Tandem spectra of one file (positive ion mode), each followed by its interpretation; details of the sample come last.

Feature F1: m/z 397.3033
397.3038 : 100 = precursor
70.0654 : 62 = C4H8N+
379.2945 : 43 = C22H39N2O3+ (H2O lost)
87.0918 : 29 = C4H11N2+
361.2846 : 23 = C22H37N2O2+ (2 H2O lost)
332.2570 : 15 = C21H34NO2+ (CH7NO2 lost)
380.2974 : 12
69.0701 : 10 = C5H9+
239.0909 : 9
81.0704 : 8 = C6H9+
95.0856 : 8 = C7H11+
86.0964 : 8 = C5H12N+
221.0806 : 7
151.0752 : 6 = C9H11O2+
362.2834 : 6
133.1010 : 5 = C10H13+
88.0756 : 5 = C4H10NO+
333.2618 : 5
84.0808 : 5 = C5H10N+
163.0756 : 5 = C10H11O2+
83.0854 : 4 = C6H11+
109.1010 : 4 = C8H13+
57.0703 : 4 = C4H9+
93.0699 : 4 = C7H9+
275.1992 : 4
313.1642 : 2
67.0545 : 2
279.2307 : 2
79.0543 : 2
121.1010 : 2
131.0854 : 2
119.0856 : 2
58.0656 : 2
147.1164 : 2
135.1168 : 2
71.0686 : 2
Result: Tentative composition C22H41N2O4+. Observed at 4.1 min.

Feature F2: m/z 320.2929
320.2940 : 100 = precursor
91.0542 : 42 = C7H7+
228.2321 : 22 = C14H30NO+ (C7H8 lost)
58.0655 : 12 = C3H8N+
95.0857 : 6 = C7H11+
212.2365 : 5 = C14H30N+
109.1013 : 4 = C8H13+
81.0699 : 4 = C6H9+
92.0575 : 4
165.0909 : 3
113.0959 : 3 = C7H13O+
119.0854 : 3 = C9H11+
121.1006 : 3 = C9H13+
107.0852 : 3 = C8H11+
303.2307 : 3
229.2358 : 2
Result: Ion C21H38NO+, likely [M]+ of C21H38NO; structure open. Class: Benzene and substituted derivatives. Observed at 4.1 min.
Ranked candidates for C21H38NO [M]+: benzyl-(12-hydroxydodecyl)-dimethylazanium, C[N+](C)(CCCCCCCCCCCCO)Cc1ccccc1: 0.48 | benzyl-(2-hydroxydodecyl)-dimethylazanium, CCCCCCCCCCC(O)C[N+](C)(C)Cc1ccccc1: 0.12 | benzyl-(11-hydroxydodecyl)-dimethylazanium, CC(O)CCCCCCCCCC[N+](C)(C)Cc1ccccc1: 0.10 | something else: 0.30

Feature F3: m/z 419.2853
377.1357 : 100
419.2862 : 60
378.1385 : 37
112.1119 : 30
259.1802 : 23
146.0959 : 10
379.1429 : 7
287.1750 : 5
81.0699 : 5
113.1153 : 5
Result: Fragments with one fitting formula: 146.0959 C10H12N+, 112.1119 C7H14N+, 81.0699 C6H9+. Observed at 4.1 min.

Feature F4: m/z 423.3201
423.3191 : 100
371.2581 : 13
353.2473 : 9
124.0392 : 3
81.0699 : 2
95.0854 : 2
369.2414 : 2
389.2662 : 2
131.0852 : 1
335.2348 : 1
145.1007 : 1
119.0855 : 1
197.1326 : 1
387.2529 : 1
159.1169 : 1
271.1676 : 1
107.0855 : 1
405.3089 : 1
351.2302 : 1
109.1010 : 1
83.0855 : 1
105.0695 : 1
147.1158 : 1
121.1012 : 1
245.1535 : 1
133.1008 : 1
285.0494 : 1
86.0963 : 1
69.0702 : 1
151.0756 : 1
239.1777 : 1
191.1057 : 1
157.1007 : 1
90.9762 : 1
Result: Tentative composition C24H43N2O4+. This scan alone may not settle the call. Observed at 4.1 min.

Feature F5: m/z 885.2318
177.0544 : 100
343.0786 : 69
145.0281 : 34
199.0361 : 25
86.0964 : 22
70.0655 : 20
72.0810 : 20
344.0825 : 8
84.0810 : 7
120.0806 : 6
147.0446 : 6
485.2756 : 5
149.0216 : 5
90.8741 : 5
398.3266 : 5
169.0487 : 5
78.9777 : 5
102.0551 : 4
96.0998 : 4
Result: Fragments with one fitting formula: 86.0964 C5H12N+, 84.0810 C5H10N+, 72.0810 C4H10N+, 70.0655 C4H8N+. Possible markers: 86.0964 (leucine or isoleucine immonium), 70.0655 (proline immonium). Observed at 4.1 min.

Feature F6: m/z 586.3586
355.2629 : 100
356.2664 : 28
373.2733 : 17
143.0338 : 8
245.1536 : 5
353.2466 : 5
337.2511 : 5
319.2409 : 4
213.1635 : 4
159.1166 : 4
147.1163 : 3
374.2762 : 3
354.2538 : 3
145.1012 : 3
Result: Ion C30H52NO10+, likely [M+NH4]+ of C30H48O10; structure open. Some main peaks are unassigned, so the spectrum may be mixed. Observed at 4.1 min.

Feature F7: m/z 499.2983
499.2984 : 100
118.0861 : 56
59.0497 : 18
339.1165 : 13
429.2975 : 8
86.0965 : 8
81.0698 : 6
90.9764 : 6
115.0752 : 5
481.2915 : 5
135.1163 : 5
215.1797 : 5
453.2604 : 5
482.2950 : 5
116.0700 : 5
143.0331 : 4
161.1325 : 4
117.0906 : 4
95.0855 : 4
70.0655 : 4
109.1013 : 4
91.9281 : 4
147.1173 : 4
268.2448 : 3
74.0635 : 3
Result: Tentative formulas, best first: C25H43N2O8+ (score 0.15, explains 85%). Fragments with one fitting formula: 161.1325 C12H17+, 147.1173 C11H15+, 135.1163 C10H15+, 118.0861 C5H12NO2+, 116.0700 C5H10NO2+, 109.1013 C8H13+, 95.0855 C7H11+, 86.0965 C5H12N+, 81.0698 C6H9+, 70.0655 C4H8N+, 59.0497 C3H7O+. Observed at 4.2 min.

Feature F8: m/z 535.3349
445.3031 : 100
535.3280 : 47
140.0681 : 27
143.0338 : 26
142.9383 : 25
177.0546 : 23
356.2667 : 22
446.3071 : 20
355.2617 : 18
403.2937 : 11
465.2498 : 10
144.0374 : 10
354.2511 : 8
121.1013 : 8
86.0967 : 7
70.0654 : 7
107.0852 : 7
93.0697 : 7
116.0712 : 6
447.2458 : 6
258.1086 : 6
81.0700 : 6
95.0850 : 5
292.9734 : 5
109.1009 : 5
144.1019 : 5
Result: Losses from the precursor: C5H8O4 to 403.2937. Fragments with one fitting formula: 121.1013 C9H13+, 116.0712 C5H10NO2+, 109.1009 C8H13+, 107.0852 C8H11+, 95.0850 C7H11+, 93.0697 C7H9+, 86.0967 C5H12N+, 81.0700 C6H9+, 70.0654 C4H8N+. Observed at 4.2 min.

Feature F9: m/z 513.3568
131.0702 : 100 = C6H11O3+
59.0496 : 91 = C3H7O+
513.3604 : 70 = precursor
459.3224 : 32
150.0911 : 30
117.0906 : 23 = C6H13O2+
441.3119 : 17
189.1119 : 16 = C9H17O4+
460.3239 : 14
95.0854 : 13 = C7H11+
414.2688 : 13
103.0751 : 12 = C5H11O2+
151.0752 : 7 = C9H11O2+
346.2747 : 6
81.0699 : 6 = C6H9+
70.0653 : 6
72.0810 : 6
333.1435 : 6
109.1013 : 5 = C8H13+
175.1331 : 5 = C9H19O3+
233.1706 : 5
69.0702 : 5 = C5H9+
135.1163 : 4 = C10H15+
159.1164 : 4 = C12H15+
442.3181 : 4
97.0650 : 4
119.0852 : 4
84.0807 : 4
149.0958 : 3
163.0751 : 3
121.1004 : 3
315.7815 : 3
Result: Tentative composition C32H49O5+. This scan alone may not settle the call. Observed at 4.2 min.

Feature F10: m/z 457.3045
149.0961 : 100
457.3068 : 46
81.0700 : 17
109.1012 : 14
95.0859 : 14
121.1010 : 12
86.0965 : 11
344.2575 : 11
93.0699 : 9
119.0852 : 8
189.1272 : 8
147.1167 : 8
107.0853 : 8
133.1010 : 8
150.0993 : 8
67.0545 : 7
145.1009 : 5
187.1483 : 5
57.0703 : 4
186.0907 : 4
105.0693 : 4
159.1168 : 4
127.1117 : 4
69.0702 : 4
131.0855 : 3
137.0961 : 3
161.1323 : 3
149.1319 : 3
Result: Tentative formulas, best first: C27H41N2O4+ (score 0.41, explains 100%). Fragments with one fitting formula: 149.0961 C10H13O+, 147.1167 C11H15+, 133.1010 C10H13+, 121.1010 C9H13+, 119.0852 C9H11+, 109.1012 C8H13+, 107.0853 C8H11+, 95.0859 C7H11+, 93.0699 C7H9+, 86.0965 C5H12N+, 81.0700 C6H9+, 67.0545 C5H7+. Observed at 4.2 min.

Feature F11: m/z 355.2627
355.2640 : 100 = precursor
310.2731 : 73
213.1637 : 22 = C16H21+
95.0854 : 21 = C7H11+
81.0701 : 18 = C6H9+
107.0856 : 18 = C8H11+
179.0338 : 17
292.2621 : 17
159.1165 : 16 = C12H15+
133.1011 : 15 = C10H13+
145.1010 : 14 = C11H13+
119.0854 : 14 = C9H11+
147.1166 : 14 = C11H15+
109.1012 : 12 = C8H13+
105.0698 : 12 = C8H9+
93.0699 : 11 = C7H9+
121.1011 : 11 = C9H13+
135.1168 : 10 = C10H15+
173.1327 : 10 = C13H17+
337.2521 : 8 = C24H33O+ (H2O lost)
199.1482 : 8 = C15H19+
67.0546 : 8 = C5H7+
131.0859 : 8 = C10H11+
245.1536 : 8 = C16H21O2+
227.1805 : 8 = C17H23+
74.0240 : 8
69.0704 : 8 = C5H9+
161.1331 : 8 = C12H17+
157.1015 : 8 = C12H13+
123.1170 : 7 = C9H15+
247.1700 : 7 = C16H23O2+
149.1328 : 7 = C11H17+
185.1328 : 7 = C14H17+
319.2423 : 7 = C24H31+ (2 H2O lost)
211.1489 : 6 = C16H19+
55.0548 : 6 = C4H7+
Result: Ion formula C24H35O2+; adduct and structure open. Observed at 4.2 min.

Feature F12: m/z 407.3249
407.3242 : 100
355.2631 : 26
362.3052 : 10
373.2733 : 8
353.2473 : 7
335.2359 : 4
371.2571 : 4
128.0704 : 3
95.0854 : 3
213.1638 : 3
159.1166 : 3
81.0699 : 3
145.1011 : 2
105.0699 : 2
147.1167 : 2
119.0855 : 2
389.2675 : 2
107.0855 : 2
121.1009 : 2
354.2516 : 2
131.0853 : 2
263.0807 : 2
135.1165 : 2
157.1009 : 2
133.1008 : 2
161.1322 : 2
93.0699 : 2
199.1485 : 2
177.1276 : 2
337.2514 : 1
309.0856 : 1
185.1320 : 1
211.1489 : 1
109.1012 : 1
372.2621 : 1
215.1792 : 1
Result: Tentative formulas, best first: C24H43N2O3+ (score 0.08, explains 56%). Losses from the precursor: CH3NO to 362.3052. Fragments with one fitting formula: 161.1322 C12H17+, 159.1166 C12H15+, 157.1009 C12H13+, 147.1167 C11H15+, 145.1011 C11H13+, 135.1165 C10H15+, 133.1008 C10H13+, 131.0853 C10H11+, 121.1009 C9H13+, 119.0855 C9H11+, 109.1012 C8H13+, 107.0855 C8H11+, 105.0699 C8H9+, 95.0854 C7H11+, 93.0699 C7H9+, 81.0699 C6H9+. Observed at 4.2 min.

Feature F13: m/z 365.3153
72.0810 : 100 = C4H10N+
347.3061 : 62 = C22H39N2O+ (H2O lost)
330.2787 : 50 = C22H36NO+ (H2O + NH3 lost)
70.0654 : 40 = C4H8N+
331.2817 : 15
348.3106 : 15
119.0854 : 11 = C9H11+
217.1951 : 11 = C16H25+
175.1479 : 10 = C13H19+
105.0698 : 10 = C8H9+
89.1074 : 9 = C4H13N2+
133.1008 : 8 = C10H13+
81.0699 : 8 = C6H9+
259.2045 : 8
93.0701 : 8 = C7H9+
138.1278 : 6 = C9H16N+
307.2703 : 6
121.1012 : 6 = C9H13+
126.0915 : 6 = C7H12NO+
147.1165 : 6 = C11H15+
91.0542 : 6 = C7H7+
95.0854 : 6 = C7H11+
79.0543 : 6 = C6H7+
73.0843 : 5
69.0702 : 5 = C5H9+
241.1943 : 5
67.0545 : 5 = C5H7+
109.1010 : 5 = C8H13+
171.1166 : 4 = C13H15+
131.0852 : 4 = C10H11+
161.1322 : 4 = C12H17+
107.0854 : 4 = C8H11+
126.0525 : 4
262.2144 : 4
240.2328 : 4
57.0703 : 4
Result: A weak lead: FA 18:3;O amide of putrescine, C22H40N2O2, [M+H]+. Observed at 4.2 min.

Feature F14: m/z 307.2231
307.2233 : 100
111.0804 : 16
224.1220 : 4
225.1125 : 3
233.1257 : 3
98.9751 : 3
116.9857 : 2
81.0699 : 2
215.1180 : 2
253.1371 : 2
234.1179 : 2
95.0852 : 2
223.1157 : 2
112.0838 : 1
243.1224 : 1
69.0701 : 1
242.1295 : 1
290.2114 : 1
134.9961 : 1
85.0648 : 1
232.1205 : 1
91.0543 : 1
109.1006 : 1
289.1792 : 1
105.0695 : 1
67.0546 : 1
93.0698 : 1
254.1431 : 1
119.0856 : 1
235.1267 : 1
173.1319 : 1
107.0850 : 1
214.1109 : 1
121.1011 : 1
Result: Fragments with one fitting formula: 111.0804 C7H11O+, 95.0852 C7H11+, 81.0699 C6H9+, 69.0701 C5H9+. Observed at 4.2 min.

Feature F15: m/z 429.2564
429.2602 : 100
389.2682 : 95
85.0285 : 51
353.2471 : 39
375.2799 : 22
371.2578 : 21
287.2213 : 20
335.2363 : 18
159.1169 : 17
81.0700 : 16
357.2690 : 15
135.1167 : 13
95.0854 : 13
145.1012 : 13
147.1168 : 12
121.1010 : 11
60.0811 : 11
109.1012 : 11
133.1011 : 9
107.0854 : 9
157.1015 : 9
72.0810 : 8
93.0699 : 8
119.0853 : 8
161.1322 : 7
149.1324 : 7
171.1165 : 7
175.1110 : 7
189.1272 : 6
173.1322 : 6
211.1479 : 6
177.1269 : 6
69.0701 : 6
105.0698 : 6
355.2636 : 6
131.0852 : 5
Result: Tentative composition C33H33+. May be an in-source fragment. Some main peaks are unassigned, so the spectrum may be mixed. Observed at 4.2 min.

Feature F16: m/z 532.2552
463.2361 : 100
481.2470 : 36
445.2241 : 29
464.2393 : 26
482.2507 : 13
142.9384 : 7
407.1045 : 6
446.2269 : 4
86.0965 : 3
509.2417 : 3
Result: Tentative formulas, best first: C28H38NO9+ (score 0.15, explains 82%). Observed at 4.3 min.

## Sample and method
Source: Mus musculus
MS platform: Q Exactive
Study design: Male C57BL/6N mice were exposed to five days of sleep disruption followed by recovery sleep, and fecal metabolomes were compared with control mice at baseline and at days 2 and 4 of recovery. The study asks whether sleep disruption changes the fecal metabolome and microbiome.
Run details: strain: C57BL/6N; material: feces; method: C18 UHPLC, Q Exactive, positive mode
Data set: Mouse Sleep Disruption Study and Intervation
